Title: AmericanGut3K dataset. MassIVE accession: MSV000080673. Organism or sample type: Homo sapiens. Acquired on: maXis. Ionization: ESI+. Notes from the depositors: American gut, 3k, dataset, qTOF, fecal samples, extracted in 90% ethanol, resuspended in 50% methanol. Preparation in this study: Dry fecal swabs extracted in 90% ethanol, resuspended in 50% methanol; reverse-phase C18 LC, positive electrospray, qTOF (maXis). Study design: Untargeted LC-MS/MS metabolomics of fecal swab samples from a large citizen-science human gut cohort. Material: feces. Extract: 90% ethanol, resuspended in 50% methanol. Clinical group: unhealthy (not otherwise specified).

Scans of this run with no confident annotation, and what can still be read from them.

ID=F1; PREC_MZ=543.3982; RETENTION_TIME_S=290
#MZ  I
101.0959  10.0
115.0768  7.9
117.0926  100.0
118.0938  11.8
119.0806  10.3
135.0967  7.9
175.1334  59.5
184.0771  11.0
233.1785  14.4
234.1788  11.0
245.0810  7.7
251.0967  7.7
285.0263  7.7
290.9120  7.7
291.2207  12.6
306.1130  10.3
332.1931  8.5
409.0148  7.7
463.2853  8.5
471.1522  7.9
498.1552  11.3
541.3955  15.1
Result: By mass alone: 119.0806 C4H11N2O2+.

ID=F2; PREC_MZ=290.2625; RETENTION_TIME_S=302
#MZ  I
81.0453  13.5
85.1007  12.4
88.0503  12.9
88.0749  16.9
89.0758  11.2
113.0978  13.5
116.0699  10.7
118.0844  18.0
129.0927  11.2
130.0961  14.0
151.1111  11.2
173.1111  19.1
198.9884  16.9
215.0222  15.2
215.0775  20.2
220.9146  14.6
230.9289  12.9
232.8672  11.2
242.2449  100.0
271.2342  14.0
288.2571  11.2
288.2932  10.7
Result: By mass alone: 88.0749 C4H10NO+, 85.1007 C6H13+, 81.0453 C4H5N2+.

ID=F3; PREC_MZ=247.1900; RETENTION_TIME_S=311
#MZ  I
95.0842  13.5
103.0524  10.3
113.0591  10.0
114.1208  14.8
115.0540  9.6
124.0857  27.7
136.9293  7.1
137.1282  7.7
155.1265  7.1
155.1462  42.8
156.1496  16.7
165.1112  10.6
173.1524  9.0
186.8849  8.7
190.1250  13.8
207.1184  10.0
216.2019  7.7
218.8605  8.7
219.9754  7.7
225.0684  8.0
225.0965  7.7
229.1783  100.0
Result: The ion is C13H27O4+. A better scan would help confirm this.

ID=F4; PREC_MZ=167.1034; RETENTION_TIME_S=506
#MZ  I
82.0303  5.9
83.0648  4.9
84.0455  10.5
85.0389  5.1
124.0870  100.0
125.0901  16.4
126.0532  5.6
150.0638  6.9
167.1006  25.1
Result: Tentative composition C6H11N6+. A better scan would help confirm this.

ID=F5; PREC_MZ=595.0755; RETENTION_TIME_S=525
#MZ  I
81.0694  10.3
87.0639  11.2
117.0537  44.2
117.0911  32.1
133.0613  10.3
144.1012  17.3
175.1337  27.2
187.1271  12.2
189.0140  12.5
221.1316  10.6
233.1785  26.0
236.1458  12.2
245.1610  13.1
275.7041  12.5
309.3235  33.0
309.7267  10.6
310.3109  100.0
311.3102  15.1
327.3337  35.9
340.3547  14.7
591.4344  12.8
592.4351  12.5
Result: By mass alone: 117.0537 C5H9O3+, 81.0694 C6H9+.

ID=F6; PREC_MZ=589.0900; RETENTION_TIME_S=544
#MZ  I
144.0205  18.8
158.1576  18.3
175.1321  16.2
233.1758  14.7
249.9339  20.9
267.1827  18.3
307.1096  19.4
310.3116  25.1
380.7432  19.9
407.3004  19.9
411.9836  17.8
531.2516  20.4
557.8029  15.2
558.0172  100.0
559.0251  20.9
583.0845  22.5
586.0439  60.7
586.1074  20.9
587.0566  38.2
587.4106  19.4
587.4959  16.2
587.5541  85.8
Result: Not annotated.

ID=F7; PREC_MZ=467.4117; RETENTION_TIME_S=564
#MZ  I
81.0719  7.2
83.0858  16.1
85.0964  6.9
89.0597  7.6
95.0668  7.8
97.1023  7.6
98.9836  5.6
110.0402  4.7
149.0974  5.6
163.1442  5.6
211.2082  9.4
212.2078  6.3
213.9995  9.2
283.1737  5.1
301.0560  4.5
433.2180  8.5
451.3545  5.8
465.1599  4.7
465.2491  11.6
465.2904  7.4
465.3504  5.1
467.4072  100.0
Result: By mass alone: 163.1442 C7H19N2O2+, 89.0597 C4H9O2+, 83.0858 C6H11+. Often a marker: 89.0597 (polyethylene glycol unit); isomers are possible.

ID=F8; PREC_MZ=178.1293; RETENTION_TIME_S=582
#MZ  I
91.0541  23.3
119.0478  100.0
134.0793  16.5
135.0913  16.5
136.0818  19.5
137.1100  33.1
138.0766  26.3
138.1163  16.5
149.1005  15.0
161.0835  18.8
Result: Precursor loses C3H6 to 136.0818.
